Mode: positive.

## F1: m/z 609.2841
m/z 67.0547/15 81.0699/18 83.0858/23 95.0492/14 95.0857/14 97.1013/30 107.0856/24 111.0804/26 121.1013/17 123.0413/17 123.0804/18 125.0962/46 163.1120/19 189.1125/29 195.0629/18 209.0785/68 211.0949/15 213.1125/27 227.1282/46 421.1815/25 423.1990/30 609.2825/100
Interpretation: Small ions: 163.1120 C11H15O+, 125.0962 C8H13O+, 123.0804 C8H11O+, 121.1013 C9H13+, 111.0804 C7H11O+, 107.0856 C8H11+, 97.1013 C7H13+, 95.0857 C7H11+, 95.0492 C6H7O+, 83.0858 C6H11+, 81.0699 C6H9+, 67.0547 C5H7+. No formula scored well. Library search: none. It comes off at 268 s.

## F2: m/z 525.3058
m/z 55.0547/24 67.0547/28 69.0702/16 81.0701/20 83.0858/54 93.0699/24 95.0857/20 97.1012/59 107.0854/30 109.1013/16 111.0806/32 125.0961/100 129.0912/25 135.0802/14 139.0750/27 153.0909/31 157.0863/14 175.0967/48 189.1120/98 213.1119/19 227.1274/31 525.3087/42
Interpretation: Ion formula probably C28H45O9+. Another ion of the same compound would help confirm this. Confidence 0.72. It comes off at 271 s.
Peak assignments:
- 525.3087 C28H45O9+ precursor
- 227.1274 C12H19O4+
- 213.1119 C11H17O4+
- 189.1120 C9H17O4+
- 175.0967 C8H15O4+
- 157.0863 C8H13O3+
- 153.0909 C9H13O2+
- 139.0750 C8H11O2+
- 135.0802 C9H11O+
- 129.0912 C7H13O2+
- 125.0961 C8H13O+
- 111.0806 C7H11O+
- 109.1013 C8H13+
- 107.0854 C8H11+
- 97.1012 C7H13+
- 95.0857 C7H11+
- 93.0699 C7H9+
- 83.0858 C6H11+
- 81.0701 C6H9+
- 69.0702 C5H9+
- 67.0547 C5H7+
- 55.0547 C4H7+

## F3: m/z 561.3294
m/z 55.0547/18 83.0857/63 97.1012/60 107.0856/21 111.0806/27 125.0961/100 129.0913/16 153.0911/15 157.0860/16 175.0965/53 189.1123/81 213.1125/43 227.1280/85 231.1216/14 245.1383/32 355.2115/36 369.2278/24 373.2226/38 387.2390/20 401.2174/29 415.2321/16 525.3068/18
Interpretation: Ion formula probably C28H49O11+. It comes off at 271 s.
Peak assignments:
- 525.3068 C28H45O9+ (2 H2O lost)
- 415.2321 C21H35O8+
- 401.2174 C20H33O8+
- 387.2390 C20H35O7+
- 373.2226 C19H33O7+
- 369.2278 C20H33O6+
- 355.2115 C19H31O6+
- 245.1383 C12H21O5+
- 227.1280 C12H19O4+
- 213.1125 C11H17O4+
- 189.1123 C9H17O4+
- 175.0965 C8H15O4+
- 157.0860 C8H13O3+
- 153.0911 C9H13O2+
- 129.0913 C7H13O2+
- 125.0961 C8H13O+
- 111.0806 C7H11O+
- 107.0856 C8H11+
- 97.1012 C7H13+
- 83.0857 C6H11+
- 55.0547 C4H7+

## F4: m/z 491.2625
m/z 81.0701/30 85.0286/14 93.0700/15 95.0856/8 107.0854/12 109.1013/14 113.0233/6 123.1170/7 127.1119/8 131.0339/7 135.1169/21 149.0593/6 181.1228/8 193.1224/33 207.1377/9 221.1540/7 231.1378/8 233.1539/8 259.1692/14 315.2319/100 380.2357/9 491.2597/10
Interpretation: Small ions: 135.1169 C10H15+, 131.0339 C5H7O4+, 127.1119 C8H15O+, 123.1170 C9H15+, 113.0233 C5H5O3+, 109.1013 C8H13+, 107.0854 C8H11+, 95.0856 C7H11+, 93.0700 C7H9+, 85.0286 C4H5O2+, 81.0701 C6H9+. Candidate ion formulas, none certain: C27H39O8+ (score 0.26, explains 100%). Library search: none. It comes off at 272 s.

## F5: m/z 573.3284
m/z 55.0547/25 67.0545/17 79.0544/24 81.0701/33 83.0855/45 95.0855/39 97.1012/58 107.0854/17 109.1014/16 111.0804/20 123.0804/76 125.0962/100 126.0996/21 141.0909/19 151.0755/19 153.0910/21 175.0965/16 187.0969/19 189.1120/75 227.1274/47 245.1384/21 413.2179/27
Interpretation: Candidate ion formulas, none certain: C30H45N4O7+ (score 0.51, explains 96%); C29H49O11+ (score 0.47, explains 96%). Top candidate: [M+H]+ of C30H44N4O7. Assuming C30H45N4O7+: peaks explained: 413.2179 C22H29N4O4+, 245.1384 C12H21O5+, 227.1274 C12H19O4+, 189.1120 C9H17O4+, 187.0969 C9H15O4+, 175.0965 C8H15O4+, 153.0910 C9H13O2+, 151.0755 C9H11O2+, 141.0909 C8H13O2+, 125.0962 C8H13O+, 123.0804 C8H11O+, 111.0804 C7H11O+, 109.1014 C8H13+, 107.0854 C8H11+, 97.1012 C7H13+, 95.0855 C7H11+, 83.0855 C6H11+, 81.0701 C6H9+, 79.0544 C6H7+, 67.0545 C5H7+, 55.0547 C4H7+. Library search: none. It comes off at 273 s.

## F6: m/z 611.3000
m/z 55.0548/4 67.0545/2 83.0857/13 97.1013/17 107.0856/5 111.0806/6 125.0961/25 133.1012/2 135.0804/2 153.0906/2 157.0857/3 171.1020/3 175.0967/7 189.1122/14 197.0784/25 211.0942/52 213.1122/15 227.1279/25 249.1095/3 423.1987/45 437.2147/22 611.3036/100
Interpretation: Small ions: 171.1020 C9H15O3+, 157.0857 C8H13O3+, 125.0961 C8H13O+, 111.0806 C7H11O+, 107.0856 C8H11+, 97.1013 C7H13+, 83.0857 C6H11+, 55.0548 C4H7+. No formula scored well. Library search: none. It comes off at 273 s.

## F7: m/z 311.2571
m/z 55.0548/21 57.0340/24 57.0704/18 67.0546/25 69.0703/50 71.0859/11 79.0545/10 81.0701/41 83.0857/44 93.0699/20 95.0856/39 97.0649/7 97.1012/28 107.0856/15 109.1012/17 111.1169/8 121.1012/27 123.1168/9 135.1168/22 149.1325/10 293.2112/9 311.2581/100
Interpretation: A weak lead: MG 16:1, C19H36O4, [M+H-H2O]+. Confidence 0.53. It comes off at 291 s.
Peak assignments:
- 311.2581 C19H35O3+ precursor
- 149.1325 C11H17+
- 135.1168 C10H15+
- 123.1168 C9H15+
- 121.1012 C9H13+
- 111.1169 C8H15+
- 109.1012 C8H13+
- 107.0856 C8H11+
- 97.1012 C7H13+
- 97.0649 C6H9O+
- 95.0856 C7H11+
- 93.0699 C7H9+
- 83.0857 C6H11+
- 81.0701 C6H9+
- 79.0545 C6H7+
- 71.0859 C5H11+
- 69.0703 C5H9+
- 67.0546 C5H7+
- 57.0704 C4H9+
- 57.0340 C3H5O+
- 55.0548 C4H7+

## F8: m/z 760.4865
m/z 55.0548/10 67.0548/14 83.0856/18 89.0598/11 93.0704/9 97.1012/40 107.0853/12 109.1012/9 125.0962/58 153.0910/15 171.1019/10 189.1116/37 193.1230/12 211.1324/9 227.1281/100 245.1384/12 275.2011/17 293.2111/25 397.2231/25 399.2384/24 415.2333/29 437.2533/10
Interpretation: Likely formula C39H66O13 ([M+NH4]+, ion C39H70NO13+). Confidence 0.84. It comes off at 314 s.
Peak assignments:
- 437.2533 C24H37O7+
- 415.2333 C21H35O8+
- 399.2384 C21H35O7+
- 397.2231 C21H33O7+
- 293.2111 C18H29O3+
- 275.2011 C18H27O2+
- 245.1384 C12H21O5+
- 227.1281 C12H19O4+
- 211.1324 C12H19O3+
- 193.1230 C12H17O2+
- 189.1116 C9H17O4+
- 171.1019 C9H15O3+
- 153.0910 C9H13O2+
- 125.0962 C8H13O+
- 109.1012 C8H13+
- 107.0853 C8H11+
- 97.1012 C7H13+
- 93.0704 C7H9+
- 89.0598 C4H9O2+
- 83.0856 C6H11+
- 67.0548 C5H7+
- 55.0548 C4H7+

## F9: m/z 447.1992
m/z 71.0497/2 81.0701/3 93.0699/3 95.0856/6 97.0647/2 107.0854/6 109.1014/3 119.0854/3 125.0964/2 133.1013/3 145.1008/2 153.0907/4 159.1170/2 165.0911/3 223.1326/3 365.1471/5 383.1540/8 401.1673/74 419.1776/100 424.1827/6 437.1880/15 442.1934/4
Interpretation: Small ions: 107.0854 C8H11+, 95.0856 C7H11+. No formula scored well. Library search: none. It comes off at 315 s.

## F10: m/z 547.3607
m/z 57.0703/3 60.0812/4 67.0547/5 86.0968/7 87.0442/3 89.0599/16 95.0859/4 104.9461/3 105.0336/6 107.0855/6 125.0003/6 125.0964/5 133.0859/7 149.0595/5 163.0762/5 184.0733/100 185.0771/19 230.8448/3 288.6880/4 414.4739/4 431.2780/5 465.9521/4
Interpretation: Small ions: 133.0859 C6H13O3+, 107.0855 C8H11+, 89.0599 C4H9O2+, 86.0968 C5H12N+, 67.0547 C5H7+. Possible markers: 89.0599 (polyethylene glycol unit). No formula scored well. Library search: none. It comes off at 317 s.

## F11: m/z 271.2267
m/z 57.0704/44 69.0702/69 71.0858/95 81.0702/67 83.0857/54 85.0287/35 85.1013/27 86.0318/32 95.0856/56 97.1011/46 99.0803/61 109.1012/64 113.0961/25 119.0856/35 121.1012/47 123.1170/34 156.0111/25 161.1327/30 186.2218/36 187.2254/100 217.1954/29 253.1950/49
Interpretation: Likely formula C16H30O3 ([M+H]+, ion C16H31O3+). Confidence 0.77. It comes off at 320 s.
Peak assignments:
- 217.1954 C16H25+ (3 H2O lost)
- 123.1170 C9H15+
- 121.1012 C9H13+
- 119.0856 C9H11+
- 113.0961 C7H13O+
- 109.1012 C8H13+
- 99.0803 C6H11O+
- 97.1011 C7H13+
- 95.0856 C7H11+
- 85.1013 C6H13+
- 85.0287 C4H5O2+
- 83.0857 C6H11+
- 81.0702 C6H9+
- 71.0858 C5H11+
- 69.0702 C5H9+
- 57.0704 C4H9+

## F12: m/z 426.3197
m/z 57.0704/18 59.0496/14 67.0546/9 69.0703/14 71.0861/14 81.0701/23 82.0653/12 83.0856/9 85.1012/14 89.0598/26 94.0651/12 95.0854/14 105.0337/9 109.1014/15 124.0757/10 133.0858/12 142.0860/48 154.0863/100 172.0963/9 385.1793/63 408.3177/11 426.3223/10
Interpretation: Small ions: 154.0863 C8H12NO2+, 142.0860 C7H12NO2+, 133.0858 C6H13O3+, 124.0757 C7H10NO+, 109.1014 C8H13+, 95.0854 C7H11+, 94.0651 C6H8N+, 89.0598 C4H9O2+, 85.1012 C6H13+, 83.0856 C6H11+, 82.0653 C5H8N+, 81.0701 C6H9+, 71.0861 C5H11+, 69.0703 C5H9+, 67.0546 C5H7+, 59.0496 C3H7O+, 57.0704 C4H9+. Possible markers: 89.0598 (polyethylene glycol unit). No formula scored well. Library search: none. It comes off at 320 s.

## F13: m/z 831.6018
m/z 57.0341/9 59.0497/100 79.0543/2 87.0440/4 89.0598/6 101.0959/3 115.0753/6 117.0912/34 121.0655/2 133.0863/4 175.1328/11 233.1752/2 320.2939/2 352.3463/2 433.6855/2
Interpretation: Likely CC(O)COC(C)COC(C)COC(C)COC(C)COC(C)COC(C)COC(C)COC(C)COC(C)COC(C)COC(C)COC(C)COC(C)CO (C42H86O15, [M+H]+). Confidence 0.78. It comes off at 324 s.
Peak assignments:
- 175.1328 C9H19O3+
- 117.0912 C6H13O2+
- 115.0753 C6H11O2+
- 89.0598 C4H9O2+ (*COC(C)CO)
- 59.0497 C3H7O+
- 57.0341 C3H5O+
Ranked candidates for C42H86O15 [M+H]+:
- CC(O)COC(C)COC(C)COC(C)COC(C)COC(C)COC(C)COC(C)COC(C)COC(C)COC(C)COC(C)COC(C)COC(C)CO (0.78)
- none of these (0.22)

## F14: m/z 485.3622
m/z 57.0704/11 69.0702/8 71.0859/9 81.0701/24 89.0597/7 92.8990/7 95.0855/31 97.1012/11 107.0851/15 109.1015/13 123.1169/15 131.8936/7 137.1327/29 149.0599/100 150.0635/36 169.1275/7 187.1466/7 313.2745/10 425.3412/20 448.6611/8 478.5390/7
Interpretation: Composition C31H49O4+; not identified further. A better scan would help confirm this. Confidence 0.92. It comes off at 405 s.
Peak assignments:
- 425.3412 C29H45O2+ (C2H4O2 lost)
- 313.2745 C19H37O3+
- 149.0599 C9H9O2+
- 137.1327 C10H17+
- 123.1169 C9H15+
- 109.1015 C8H13+
- 107.0851 C8H11+
- 97.1012 C7H13+
- 95.0855 C7H11+
- 81.0701 C6H9+
- 71.0859 C5H11+
- 69.0702 C5H9+
- 57.0704 C4H9+

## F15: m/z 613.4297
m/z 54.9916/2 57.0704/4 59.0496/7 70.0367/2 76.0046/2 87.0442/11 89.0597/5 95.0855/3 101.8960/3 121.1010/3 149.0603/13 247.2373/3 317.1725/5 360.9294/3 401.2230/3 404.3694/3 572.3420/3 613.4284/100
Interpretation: Small ions: 121.1010 C9H13+, 95.0855 C7H11+, 89.0597 C4H9O2+, 87.0442 C4H7O2+, 59.0496 C3H7O+, 57.0704 C4H9+. Possible markers: 89.0597 (polyethylene glycol unit). No formula scored well. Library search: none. It comes off at 405 s.

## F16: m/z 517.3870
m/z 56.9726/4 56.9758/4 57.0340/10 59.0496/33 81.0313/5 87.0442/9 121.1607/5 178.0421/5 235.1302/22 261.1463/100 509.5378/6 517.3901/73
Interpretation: Small ions: 87.0442 C4H7O2+, 59.0496 C3H7O+, 57.0340 C3H5O+. Candidate ion formulas, none certain: C30H54NaO5+ (score 0.12, explains 72%). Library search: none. It comes off at 438 s.

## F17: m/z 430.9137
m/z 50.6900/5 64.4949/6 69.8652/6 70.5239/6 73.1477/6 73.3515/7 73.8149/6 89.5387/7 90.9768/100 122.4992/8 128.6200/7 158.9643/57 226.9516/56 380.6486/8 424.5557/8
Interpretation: Probably not a sample metabolite as such: salt cluster ion, C6H6O12Na7+. Confidence 0.84. It comes off at 581 s.

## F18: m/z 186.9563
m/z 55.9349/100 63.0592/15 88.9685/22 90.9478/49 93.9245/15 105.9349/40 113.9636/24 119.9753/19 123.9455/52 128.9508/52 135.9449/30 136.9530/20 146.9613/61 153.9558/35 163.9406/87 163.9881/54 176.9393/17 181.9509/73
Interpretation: Reads as inorganic or metal-containing ion. Confidence 0.80. It comes off at 624 s.

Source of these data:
Source: Homo sapiens
MS platform: Q Exactive
Sample metadata: method: C18 reverse phase, positive ESI, Q Exactive; material: saliva swab; treatment: bacteriophage therapy with antibiotics; extract: methanol-water (4:1); time: day 26; clinical group: Staphylococcus aureus device infection
Data set: Bacteriophage
